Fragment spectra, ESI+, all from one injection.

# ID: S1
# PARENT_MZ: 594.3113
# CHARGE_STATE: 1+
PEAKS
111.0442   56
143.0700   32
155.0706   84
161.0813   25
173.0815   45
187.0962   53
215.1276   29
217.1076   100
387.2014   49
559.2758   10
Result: Small ions: 161.0813 C7H13O4+, 155.0706 C8H11O3+, 143.0700 C7H11O3+, 111.0442 C6H7O2+. Eluted at 560 s.

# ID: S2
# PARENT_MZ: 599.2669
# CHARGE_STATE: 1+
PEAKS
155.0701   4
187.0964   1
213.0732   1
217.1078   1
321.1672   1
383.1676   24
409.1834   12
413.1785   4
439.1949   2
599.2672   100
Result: Small ions: 155.0701 C8H11O3+. Eluted at 559 s.

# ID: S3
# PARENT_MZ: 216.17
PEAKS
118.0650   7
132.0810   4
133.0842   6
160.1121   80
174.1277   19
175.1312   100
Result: Unassigned. Eluted at 555 s.

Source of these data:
Source given for the study: environmental samples
Mass spectrometer: Q Exactive
Material: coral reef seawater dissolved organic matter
Setting: coral reef
Extract: PPL solid phase extraction
Data set: Coral Reef DOM - HRAMP
Tags: Coral reef, DOM, Dissolved Organic Matter, Environmental Metabolomics
MassIVE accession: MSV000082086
